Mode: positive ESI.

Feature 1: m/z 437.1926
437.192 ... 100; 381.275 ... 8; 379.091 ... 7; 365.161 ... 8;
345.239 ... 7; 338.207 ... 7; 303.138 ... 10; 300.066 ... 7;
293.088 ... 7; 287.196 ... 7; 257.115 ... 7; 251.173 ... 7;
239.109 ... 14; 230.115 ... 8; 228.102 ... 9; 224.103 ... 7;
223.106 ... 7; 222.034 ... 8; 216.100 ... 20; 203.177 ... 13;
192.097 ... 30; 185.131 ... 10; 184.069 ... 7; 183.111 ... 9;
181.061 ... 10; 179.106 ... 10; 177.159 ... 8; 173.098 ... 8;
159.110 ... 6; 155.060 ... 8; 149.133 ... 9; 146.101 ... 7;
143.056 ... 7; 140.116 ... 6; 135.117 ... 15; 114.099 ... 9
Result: Best ion formula, uncertain: C24H30NaO6+. This scan alone may not settle the call. It comes off at 5.4 min.

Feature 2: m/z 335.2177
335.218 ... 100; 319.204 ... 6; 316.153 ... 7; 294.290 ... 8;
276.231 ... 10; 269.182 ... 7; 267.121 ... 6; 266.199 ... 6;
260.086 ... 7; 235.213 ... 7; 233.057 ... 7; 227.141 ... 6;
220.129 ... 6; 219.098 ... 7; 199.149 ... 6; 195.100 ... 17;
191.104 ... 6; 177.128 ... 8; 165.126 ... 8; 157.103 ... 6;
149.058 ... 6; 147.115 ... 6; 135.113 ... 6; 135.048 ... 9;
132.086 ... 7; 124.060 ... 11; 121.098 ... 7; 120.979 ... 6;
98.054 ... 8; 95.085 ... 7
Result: Best ion formula, uncertain: C18H32NaO4+. This scan alone may not settle the call. It comes off at 5.4 min.

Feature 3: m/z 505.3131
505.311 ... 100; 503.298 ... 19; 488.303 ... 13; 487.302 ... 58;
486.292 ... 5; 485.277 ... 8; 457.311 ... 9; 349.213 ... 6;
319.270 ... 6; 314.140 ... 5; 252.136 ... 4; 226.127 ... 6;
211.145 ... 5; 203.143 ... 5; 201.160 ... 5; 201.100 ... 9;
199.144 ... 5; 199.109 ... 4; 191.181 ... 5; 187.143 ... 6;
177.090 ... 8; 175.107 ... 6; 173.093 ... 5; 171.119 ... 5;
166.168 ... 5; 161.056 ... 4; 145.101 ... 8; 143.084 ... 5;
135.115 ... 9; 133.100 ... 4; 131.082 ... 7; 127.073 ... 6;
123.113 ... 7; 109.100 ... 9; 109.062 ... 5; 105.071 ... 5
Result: Losses from the precursor: H2O to 487.302. Best ion formula, uncertain: C27H46NaO7+. It comes off at 5.2 min.

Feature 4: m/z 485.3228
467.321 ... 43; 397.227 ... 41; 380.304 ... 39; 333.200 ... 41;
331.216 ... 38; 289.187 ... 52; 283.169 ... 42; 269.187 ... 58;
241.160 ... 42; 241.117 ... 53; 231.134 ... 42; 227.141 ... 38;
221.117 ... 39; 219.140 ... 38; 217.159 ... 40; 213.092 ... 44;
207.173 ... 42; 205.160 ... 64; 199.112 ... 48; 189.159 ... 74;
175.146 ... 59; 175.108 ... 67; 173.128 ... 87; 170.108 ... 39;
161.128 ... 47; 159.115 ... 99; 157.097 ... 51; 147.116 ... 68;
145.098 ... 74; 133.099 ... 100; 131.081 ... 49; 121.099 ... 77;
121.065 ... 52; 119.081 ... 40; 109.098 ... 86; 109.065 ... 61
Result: The ion is C30H45O5+. This scan alone may not settle the call. Much of the strong signal is not assigned to this ion. It comes off at 5.1 min.

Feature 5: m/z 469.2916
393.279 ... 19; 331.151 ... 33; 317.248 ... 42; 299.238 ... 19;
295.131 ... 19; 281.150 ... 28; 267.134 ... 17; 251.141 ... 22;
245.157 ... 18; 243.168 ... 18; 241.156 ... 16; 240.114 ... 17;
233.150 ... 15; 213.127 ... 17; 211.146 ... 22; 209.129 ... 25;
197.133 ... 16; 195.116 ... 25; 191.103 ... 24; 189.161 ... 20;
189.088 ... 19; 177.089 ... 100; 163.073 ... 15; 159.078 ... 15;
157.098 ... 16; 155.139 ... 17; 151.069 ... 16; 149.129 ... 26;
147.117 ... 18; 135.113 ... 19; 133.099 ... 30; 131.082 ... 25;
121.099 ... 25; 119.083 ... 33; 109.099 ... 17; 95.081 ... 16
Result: Best ion formula, uncertain: C29H41O5+. This scan alone may not settle the call. Much of the strong signal is not assigned to this ion. It comes off at 4.8 min.

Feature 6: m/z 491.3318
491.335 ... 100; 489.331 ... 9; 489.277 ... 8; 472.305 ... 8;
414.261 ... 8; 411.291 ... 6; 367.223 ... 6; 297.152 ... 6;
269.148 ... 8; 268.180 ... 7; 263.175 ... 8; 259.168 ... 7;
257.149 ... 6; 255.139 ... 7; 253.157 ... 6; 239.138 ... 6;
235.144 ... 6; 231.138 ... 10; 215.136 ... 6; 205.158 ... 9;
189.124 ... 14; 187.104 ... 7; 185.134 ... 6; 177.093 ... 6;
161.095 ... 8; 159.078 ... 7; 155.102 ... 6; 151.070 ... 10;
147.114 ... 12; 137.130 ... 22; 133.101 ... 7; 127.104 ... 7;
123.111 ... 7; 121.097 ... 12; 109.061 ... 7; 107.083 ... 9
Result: Best ion formula, uncertain: C27H48NaO6+. This scan alone may not settle the call. It comes off at 5.0 min.

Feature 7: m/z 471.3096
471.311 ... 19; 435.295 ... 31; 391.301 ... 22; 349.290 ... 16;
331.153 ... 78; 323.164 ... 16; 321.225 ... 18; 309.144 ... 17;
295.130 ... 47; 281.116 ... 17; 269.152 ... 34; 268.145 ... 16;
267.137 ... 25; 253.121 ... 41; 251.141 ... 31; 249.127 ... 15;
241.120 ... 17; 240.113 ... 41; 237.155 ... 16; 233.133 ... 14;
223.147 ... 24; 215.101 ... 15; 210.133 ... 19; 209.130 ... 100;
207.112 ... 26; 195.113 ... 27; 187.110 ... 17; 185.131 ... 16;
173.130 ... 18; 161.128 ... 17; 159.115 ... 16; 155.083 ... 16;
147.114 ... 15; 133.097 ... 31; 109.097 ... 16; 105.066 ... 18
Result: The ion is C29H43O5+. This scan alone may not settle the call. Much of the strong signal is not assigned to this ion. It comes off at 5.1 min.

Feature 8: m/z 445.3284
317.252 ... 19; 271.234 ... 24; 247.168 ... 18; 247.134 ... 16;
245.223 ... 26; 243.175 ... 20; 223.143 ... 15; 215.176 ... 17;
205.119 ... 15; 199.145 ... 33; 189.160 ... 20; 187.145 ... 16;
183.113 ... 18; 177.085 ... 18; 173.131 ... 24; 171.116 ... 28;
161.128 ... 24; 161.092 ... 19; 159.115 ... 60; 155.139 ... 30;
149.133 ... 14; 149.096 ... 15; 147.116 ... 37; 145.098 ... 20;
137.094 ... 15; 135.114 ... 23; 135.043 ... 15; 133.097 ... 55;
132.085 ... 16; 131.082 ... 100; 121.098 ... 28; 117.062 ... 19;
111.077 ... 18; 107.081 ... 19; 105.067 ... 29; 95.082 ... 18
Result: Best ion formula, uncertain: C28H45O4+. This scan alone may not settle the call. Much of the strong signal is not assigned to this ion. It comes off at 4.9 min.

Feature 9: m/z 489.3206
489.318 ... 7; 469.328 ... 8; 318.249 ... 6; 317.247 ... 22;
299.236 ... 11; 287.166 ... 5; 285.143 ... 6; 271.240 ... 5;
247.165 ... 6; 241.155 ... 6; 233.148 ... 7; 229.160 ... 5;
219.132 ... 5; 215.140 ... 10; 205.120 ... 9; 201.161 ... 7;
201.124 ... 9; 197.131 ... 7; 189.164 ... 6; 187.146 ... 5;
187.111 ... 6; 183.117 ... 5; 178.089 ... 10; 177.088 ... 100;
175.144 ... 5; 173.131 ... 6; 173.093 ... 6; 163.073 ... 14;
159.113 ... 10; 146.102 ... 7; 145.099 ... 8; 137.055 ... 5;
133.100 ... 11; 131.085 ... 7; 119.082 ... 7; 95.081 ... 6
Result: Best ion formula, uncertain: C29H45O6+. This scan alone may not settle the call. Much of the strong signal is not assigned to this ion. It comes off at 4.8 min.

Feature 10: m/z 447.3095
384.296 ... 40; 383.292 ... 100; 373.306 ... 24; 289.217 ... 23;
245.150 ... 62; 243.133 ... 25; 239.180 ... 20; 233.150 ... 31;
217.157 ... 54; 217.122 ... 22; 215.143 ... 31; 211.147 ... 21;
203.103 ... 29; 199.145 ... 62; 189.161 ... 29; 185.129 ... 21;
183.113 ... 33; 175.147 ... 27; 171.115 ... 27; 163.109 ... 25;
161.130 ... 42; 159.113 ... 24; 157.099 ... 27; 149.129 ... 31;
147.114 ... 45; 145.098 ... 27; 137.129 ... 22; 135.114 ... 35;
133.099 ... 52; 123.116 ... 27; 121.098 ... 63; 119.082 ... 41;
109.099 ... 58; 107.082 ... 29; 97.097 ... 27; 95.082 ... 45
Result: Losses from the precursor: CH2O2 + H2O to 383.292. The ion is C27H43O5+. This scan alone may not settle the call. Much of the strong signal is not assigned to this ion. It comes off at 5.2 min.

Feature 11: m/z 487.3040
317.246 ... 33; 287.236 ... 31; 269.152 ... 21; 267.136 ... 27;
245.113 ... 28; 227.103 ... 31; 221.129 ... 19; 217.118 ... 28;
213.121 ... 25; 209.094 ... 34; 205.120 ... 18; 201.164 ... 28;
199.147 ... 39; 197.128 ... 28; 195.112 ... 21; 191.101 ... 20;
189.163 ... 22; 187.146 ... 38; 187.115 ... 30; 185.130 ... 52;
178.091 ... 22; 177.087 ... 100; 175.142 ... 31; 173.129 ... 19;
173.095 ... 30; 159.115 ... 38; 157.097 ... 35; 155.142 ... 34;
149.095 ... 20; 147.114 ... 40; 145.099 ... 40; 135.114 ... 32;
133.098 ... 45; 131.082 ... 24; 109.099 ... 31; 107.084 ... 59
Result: The ion is C29H43O6+. This scan alone may not settle the call. Much of the strong signal is not assigned to this ion. It comes off at 4.8 min.

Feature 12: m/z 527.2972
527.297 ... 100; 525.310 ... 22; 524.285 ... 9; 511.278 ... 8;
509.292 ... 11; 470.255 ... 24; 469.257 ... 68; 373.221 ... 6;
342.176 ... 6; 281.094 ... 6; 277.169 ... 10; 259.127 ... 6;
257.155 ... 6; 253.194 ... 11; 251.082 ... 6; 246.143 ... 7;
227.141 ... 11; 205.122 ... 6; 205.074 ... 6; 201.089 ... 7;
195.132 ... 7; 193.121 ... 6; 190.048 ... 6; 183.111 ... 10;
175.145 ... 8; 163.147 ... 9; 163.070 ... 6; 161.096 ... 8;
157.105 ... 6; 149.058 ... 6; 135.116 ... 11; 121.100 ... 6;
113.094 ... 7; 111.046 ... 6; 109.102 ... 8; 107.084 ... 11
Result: Best ion formula, uncertain: C29H44NaO7+. It comes off at 4.8 min.

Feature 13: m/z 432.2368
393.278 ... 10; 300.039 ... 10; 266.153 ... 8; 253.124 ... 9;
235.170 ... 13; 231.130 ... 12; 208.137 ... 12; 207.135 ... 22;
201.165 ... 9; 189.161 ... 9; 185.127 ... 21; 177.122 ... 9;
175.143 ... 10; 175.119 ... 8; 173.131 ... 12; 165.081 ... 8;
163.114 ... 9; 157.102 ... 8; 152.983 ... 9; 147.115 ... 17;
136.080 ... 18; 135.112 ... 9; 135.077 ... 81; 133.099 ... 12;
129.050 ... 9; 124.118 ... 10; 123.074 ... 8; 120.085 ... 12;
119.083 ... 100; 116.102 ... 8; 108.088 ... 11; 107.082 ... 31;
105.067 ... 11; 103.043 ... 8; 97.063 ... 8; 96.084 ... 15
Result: The ion is C24H34NO6+. This scan alone may not settle the call. Much of the strong signal is not assigned to this ion. It comes off at 5.4 min.

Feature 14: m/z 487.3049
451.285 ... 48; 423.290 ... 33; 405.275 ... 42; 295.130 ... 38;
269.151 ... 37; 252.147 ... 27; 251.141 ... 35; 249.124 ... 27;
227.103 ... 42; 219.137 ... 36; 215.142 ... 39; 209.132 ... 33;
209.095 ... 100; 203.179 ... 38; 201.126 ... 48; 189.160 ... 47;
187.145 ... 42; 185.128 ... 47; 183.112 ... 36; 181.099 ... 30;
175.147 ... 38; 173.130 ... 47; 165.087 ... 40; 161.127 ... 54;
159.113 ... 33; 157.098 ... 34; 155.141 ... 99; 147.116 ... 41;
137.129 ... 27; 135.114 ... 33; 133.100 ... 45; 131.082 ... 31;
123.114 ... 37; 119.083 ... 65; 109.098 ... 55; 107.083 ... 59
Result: Losses from the precursor: 2 H2O to 451.285, CH2O2 + H2O to 423.290. Best ion formula, uncertain: C29H43O6+. Much of the strong signal is not assigned to this ion. It comes off at 5.1 min.

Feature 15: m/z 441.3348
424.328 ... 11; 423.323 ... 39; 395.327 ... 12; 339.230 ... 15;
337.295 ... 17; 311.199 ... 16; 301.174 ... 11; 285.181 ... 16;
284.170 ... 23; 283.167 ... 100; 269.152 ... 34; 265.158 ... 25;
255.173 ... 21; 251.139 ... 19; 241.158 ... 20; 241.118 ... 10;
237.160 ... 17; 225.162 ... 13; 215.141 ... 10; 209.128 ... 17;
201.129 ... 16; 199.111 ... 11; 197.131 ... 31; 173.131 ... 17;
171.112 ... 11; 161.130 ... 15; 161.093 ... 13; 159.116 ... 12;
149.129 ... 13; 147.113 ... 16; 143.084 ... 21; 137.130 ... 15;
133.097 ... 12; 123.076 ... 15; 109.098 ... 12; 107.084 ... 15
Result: Best ion formula, uncertain: C29H45O3+. This scan alone may not settle the call. Much of the strong signal is not assigned to this ion. It comes off at 4.7 min.

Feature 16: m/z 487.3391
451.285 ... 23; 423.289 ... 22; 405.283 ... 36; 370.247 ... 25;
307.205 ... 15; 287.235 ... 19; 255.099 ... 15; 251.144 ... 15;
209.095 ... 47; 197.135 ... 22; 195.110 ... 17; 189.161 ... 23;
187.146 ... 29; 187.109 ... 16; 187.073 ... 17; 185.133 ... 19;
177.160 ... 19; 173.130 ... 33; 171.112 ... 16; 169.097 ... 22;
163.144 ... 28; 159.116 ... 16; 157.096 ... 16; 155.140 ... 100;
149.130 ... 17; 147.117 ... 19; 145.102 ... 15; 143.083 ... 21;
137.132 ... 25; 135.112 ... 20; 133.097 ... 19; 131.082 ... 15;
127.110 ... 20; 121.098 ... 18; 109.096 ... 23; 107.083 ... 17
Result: The ion is C30H47O5+. This scan alone may not settle the call. Much of the strong signal is not assigned to this ion. It comes off at 5.1 min.

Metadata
Sample origin: Atta texana
MS platform: maXis
Sample: setting: fungus garden layer B; method: C18 reversed phase LC, maXis Q-TOF, ESI positive; material: fungus garden; extract: dichloromethane-methanol (2:1)
Study: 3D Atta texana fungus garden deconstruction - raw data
